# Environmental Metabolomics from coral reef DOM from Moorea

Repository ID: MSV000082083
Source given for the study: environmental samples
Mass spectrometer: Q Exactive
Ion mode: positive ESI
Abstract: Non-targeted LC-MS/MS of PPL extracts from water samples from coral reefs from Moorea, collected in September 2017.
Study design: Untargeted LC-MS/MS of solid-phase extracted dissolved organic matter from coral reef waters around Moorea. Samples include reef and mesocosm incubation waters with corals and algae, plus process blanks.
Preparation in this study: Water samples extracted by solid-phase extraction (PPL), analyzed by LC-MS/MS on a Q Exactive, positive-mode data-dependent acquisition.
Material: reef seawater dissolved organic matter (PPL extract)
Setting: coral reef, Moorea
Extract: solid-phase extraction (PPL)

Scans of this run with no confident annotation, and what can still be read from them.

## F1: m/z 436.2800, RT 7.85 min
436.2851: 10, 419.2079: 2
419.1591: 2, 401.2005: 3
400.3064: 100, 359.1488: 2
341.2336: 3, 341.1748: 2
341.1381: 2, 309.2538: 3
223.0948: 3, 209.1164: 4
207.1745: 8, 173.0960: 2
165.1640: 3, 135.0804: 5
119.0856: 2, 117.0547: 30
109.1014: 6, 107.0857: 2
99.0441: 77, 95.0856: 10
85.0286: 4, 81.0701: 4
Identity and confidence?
Low-mass fragments fit 117.0547 C5H9O3+, 109.1014 C8H13+, 99.0441 C5H7O2+, 95.0856 C7H11+.

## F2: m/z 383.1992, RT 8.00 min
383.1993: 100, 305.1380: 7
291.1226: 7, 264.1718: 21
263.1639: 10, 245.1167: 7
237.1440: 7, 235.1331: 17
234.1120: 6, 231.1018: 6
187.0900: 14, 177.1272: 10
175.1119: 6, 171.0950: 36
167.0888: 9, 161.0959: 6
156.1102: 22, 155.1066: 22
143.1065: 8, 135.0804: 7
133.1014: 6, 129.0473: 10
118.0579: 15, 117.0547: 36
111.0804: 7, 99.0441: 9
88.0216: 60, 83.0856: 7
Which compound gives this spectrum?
Low-mass fragments fit 161.0959 C11H13O+, 155.1066 C9H15O2+, 143.1065 C8H15O2+, 135.0804 C9H11O+, 133.1014 C10H13+, 117.0547 C5H9O3+, 111.0804 C7H11O+, 99.0441 C5H7O2+, 83.0856 C6H11+.

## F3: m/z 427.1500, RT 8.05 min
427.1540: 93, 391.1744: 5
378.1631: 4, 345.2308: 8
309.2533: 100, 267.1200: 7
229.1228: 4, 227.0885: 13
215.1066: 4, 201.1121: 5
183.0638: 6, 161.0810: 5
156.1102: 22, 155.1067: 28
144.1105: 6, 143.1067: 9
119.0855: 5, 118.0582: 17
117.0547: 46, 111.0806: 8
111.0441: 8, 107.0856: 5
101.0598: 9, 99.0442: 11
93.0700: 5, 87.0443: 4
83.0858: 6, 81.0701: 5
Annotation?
Low-mass fragments fit 161.0810 C7H13O4+, 155.1067 C9H15O2+, 143.1067 C8H15O2+, 117.0547 C5H9O3+, 111.0806 C7H11O+, 111.0441 C6H7O2+, 101.0598 C5H9O2+, 99.0442 C5H7O2+, 83.0858 C6H11+.

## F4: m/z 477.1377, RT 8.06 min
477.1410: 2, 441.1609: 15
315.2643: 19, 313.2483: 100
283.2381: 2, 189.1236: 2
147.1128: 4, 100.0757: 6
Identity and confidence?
Neutral losses: HCl to 441.1609. Low-mass fragments fit 100.0757 C5H10NO+.

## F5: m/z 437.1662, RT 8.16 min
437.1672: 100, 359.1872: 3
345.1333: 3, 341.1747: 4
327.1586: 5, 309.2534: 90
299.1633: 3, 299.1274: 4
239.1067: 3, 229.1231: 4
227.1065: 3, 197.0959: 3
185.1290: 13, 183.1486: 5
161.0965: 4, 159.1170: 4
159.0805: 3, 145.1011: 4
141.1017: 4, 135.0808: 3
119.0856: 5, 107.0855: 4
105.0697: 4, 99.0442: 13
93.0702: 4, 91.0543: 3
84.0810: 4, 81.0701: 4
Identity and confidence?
Low-mass fragments fit 119.0856 C9H11+, 99.0442 C5H7O2+.

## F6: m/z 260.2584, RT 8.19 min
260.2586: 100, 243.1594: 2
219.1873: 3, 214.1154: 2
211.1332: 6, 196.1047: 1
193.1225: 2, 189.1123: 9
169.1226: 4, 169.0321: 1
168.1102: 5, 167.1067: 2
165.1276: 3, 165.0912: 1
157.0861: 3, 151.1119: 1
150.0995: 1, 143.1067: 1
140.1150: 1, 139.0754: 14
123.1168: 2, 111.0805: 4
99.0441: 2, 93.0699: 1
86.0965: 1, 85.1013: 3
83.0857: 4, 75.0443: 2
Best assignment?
Low-mass fragments fit 86.0965 C5H12N+, 85.1013 C6H13+, 75.0443 C3H7O2+.

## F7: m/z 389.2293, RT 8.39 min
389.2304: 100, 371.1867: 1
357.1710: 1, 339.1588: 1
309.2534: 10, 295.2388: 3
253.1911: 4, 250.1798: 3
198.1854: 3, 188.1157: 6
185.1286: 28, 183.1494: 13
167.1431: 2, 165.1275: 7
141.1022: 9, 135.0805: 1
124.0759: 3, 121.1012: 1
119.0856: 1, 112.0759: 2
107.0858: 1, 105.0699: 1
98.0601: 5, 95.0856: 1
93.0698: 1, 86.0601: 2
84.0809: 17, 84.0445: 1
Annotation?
Low-mass fragments fit 167.1431 C11H19O+, 165.1275 C11H17O+, 141.1022 C7H13N2O+, 124.0759 C7H10NO+, 112.0759 C6H10NO+, 107.0858 C8H11+, 105.0699 C8H9+, 98.0601 C5H8NO+, 86.0601 C4H8NO+, 84.0809 C5H10N+, 84.0445 C4H6NO+. Formula candidates: C18H33N2O7+ (score 0.14, explains 100%).

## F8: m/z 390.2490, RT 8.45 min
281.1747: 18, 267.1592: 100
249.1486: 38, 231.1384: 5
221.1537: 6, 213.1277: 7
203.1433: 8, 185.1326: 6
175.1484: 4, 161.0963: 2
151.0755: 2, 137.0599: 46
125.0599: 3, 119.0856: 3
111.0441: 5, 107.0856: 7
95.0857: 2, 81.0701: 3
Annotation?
Low-mass fragments fit 137.0599 C8H9O2+, 111.0441 C6H7O2+, 107.0856 C8H11+. Formula candidates: C19H36NO7+ (score 0.12, explains 65%).

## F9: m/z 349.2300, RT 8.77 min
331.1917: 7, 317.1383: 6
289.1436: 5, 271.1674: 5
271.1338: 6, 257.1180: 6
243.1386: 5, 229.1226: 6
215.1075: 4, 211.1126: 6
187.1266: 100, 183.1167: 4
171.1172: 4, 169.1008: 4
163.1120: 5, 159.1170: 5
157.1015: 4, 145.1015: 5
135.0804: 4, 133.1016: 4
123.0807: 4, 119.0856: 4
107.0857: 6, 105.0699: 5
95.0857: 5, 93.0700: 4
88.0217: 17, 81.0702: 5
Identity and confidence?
Low-mass fragments fit 145.1015 C11H13+, 107.0857 C8H11+.

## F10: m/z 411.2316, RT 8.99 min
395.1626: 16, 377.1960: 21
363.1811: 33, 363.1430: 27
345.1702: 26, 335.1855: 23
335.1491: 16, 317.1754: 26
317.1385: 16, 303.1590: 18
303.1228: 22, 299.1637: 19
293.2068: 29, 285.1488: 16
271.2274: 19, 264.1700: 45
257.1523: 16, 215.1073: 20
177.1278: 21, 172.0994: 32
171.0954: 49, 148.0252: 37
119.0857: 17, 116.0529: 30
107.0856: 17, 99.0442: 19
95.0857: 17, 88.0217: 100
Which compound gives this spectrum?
Low-mass fragments fit 119.0857 C9H11+, 107.0856 C8H11+, 99.0442 C5H7O2+, 95.0857 C7H11+.

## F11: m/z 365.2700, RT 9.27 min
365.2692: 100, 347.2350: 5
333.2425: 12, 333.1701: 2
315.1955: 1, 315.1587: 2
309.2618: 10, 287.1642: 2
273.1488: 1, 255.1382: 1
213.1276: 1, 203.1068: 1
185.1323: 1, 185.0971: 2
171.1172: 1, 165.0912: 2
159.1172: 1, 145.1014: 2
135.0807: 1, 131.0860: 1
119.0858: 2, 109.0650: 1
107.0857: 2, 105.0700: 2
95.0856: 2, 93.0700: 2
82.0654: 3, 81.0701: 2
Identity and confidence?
Low-mass fragments fit 165.0912 C10H13O2+, 159.1172 C12H15+, 145.1014 C11H13+, 135.0807 C9H11O+, 131.0860 C10H11+, 119.0858 C9H11+, 109.0650 C7H9O+, 107.0857 C8H11+, 105.0700 C8H9+, 95.0856 C7H11+, 93.0700 C7H9+, 82.0654 C5H8N+, 81.0701 C6H9+.

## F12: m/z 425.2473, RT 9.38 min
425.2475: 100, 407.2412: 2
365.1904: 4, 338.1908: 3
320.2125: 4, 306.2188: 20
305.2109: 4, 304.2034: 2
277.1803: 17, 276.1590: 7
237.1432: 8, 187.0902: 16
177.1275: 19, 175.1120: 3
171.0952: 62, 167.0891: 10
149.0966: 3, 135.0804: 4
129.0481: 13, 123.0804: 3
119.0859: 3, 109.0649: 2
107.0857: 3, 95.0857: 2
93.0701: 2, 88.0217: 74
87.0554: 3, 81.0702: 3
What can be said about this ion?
Best ion formula, uncertain: C22H37N2O4S+.
Fragment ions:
88.0217 C3H6NS+
123.0804 C8H11O+
129.0481 C5H9N2S+
135.0804 C9H11O+
167.0891 C10H15S+
171.0952 C8H15N2S+
175.1120 C12H15O+
177.1275 C12H17O+
187.0902 C8H15N2OS+
237.1432 C13H21N2S+
276.1590 C16H22NO3+
277.1803 C17H25O3+
305.2109 C19H29O3+
306.2188 C19H30O3+•
365.1904 C19H29N2O3S+ (loss of C3H8O)
425.2475 precursor

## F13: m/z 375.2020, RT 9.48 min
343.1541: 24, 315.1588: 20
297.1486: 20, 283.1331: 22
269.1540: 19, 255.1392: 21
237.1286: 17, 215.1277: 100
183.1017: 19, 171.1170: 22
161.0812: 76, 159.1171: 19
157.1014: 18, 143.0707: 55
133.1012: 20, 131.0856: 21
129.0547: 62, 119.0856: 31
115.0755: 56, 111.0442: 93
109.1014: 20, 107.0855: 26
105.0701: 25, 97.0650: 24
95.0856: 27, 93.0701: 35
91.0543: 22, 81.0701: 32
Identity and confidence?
C18H31O8+; most likely C18H30O8 as [M+H]+. No structure assigned. This scan alone may not settle the call.
Fragment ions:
81.0701 C6H9+
91.0543 C7H7+
93.0701 C7H9+
95.0856 C7H11+
97.0650 C6H9O+
105.0701 C8H9+
107.0855 C8H11+
109.1014 C8H13+
111.0442 C6H7O2+
115.0755 C6H11O2+
119.0856 C9H11+
129.0547 C6H9O3+
131.0856 C10H11+
133.1012 C10H13+
143.0707 C7H11O3+
157.1014 C12H13+
159.1171 C12H15+
161.0812 C7H13O4+
171.1170 C13H15+
183.1017 C10H15O3+
215.1277 C11H19O4+
Possible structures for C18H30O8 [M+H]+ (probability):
COC(=O)CCCCC(=O)OCCCCOC(=O)CCCCC(=O)OC, p=13%
not listed, p=87%

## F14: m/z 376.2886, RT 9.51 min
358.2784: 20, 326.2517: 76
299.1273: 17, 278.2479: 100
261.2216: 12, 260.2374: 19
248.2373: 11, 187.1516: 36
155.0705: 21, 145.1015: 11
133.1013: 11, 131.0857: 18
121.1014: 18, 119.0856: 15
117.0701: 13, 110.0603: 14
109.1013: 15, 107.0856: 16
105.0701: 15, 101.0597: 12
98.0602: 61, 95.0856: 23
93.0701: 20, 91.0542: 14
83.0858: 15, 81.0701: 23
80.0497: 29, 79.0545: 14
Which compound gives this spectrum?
Neutral losses: H2O to 358.2784. Formula candidates: C20H42NO3S+ (score 0.52, explains 96%). If right, neutral C20H41NO3S, [M+H]+. If C20H42NO3S+: main product ions: 358.2784 C20H40NO2S+, 326.2517 C19H36NOS+, 278.2479 C18H32NO+, 261.2216 C18H29O+, 260.2374 C18H30N+, 248.2373 C17H30N+, 187.1516 C11H23S+, 155.0705 C8H11O3+, 145.1015 C11H13+, 133.1013 C10H13+, 131.0857 C10H11+, 121.1014 C9H13+, 119.0856 C9H11+, 117.0701 C9H9+, 110.0603 C6H8NO+, 109.1013 C8H13+, 107.0856 C8H11+, 105.0701 C8H9+, 101.0597 C5H9O2+, 98.0602 C5H8NO+, 95.0856 C7H11+, 93.0701 C7H9+, 91.0542 C7H7+, 83.0858 C6H11+, 81.0701 C6H9+, 80.0497 C5H6N+, 79.0545 C6H7+.

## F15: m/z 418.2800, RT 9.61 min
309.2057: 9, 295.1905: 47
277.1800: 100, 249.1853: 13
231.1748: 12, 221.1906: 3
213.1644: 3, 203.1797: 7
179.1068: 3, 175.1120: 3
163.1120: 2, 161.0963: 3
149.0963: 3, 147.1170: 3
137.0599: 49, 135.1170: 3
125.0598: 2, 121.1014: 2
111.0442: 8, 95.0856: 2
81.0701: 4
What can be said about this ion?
Best ion formula, uncertain: C21H40NO7+. Another ion of the same compound would help confirm this. Some main peaks are unassigned, so the spectrum may be mixed.

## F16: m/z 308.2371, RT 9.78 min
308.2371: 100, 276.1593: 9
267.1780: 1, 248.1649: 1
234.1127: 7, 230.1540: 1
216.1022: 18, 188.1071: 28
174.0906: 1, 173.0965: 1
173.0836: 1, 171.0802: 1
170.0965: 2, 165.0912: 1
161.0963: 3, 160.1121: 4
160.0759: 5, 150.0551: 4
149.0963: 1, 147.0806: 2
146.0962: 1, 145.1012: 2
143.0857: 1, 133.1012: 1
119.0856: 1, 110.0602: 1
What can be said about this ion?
Low-mass fragments fit 170.0965 C12H12N+, 160.1121 C11H14N+, 145.1012 C11H13+.

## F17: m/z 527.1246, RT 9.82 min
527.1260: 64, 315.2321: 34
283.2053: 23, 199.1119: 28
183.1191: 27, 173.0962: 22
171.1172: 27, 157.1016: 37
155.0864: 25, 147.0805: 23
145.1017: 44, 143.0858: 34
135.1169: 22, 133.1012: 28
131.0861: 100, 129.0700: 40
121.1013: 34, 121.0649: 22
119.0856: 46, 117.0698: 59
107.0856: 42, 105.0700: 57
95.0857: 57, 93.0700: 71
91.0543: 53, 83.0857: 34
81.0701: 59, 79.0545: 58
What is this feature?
Formula candidates: C19H27O17+ (score 0.89, explains 92%); C32H19N2O6+ (score 0.11, explains 92%). If C19H27O17+: peaks explained: 199.1119 C14H15O+, 173.0962 C12H13O+, 171.1172 C13H15+, 157.1016 C12H13+, 155.0864 C12H11+, 147.0805 C10H11O+, 145.1017 C11H13+, 143.0858 C11H11+, 135.1169 C10H15+, 133.1012 C10H13+, 131.0861 C10H11+, 129.0700 C10H9+, 121.1013 C9H13+, 121.0649 C8H9O+, 119.0856 C9H11+, 117.0698 C9H9+, 107.0856 C8H11+, 105.0700 C8H9+, 95.0857 C7H11+, 93.0700 C7H9+, 91.0543 C7H7+, 83.0857 C6H11+, 81.0701 C6H9+, 79.0545 C6H7+.

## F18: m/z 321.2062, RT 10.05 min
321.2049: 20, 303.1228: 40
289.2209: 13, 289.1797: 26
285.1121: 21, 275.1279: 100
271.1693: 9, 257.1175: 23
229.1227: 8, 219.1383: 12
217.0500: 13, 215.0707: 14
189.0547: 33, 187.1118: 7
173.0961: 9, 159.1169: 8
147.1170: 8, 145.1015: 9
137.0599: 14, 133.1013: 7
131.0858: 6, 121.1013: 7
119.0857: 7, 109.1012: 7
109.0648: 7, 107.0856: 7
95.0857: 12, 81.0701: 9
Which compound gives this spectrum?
Best ion formula, uncertain: C19H29O4+. Some main peaks are unassigned, so the spectrum may be mixed.

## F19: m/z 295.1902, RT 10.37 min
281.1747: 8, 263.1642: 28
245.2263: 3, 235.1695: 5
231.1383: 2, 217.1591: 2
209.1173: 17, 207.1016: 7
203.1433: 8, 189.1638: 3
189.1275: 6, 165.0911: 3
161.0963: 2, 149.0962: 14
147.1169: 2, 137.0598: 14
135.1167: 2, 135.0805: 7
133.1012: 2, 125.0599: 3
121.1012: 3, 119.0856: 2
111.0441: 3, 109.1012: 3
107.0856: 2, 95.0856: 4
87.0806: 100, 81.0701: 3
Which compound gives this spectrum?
C17H27O4+; most likely C17H26O4 as [M+H]+. No structure assigned. This scan alone may not settle the call.
Fragment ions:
87.0806 C5H11O+
135.0805 C9H11O+
137.0598 C8H9O2+
149.0962 C10H13O+
189.1275 C13H17O+
203.1433 C14H19O+ (loss of C3H8O3)
207.1016 C12H15O3+ (loss of C5H12O)
209.1173 C12H17O3+ (loss of C5H10O)
235.1695 C15H23O2+ (loss of C2H4O2)
263.1642 C16H23O3+ (loss of CH4O)
281.1747 C16H25O4+ (loss of CH2)
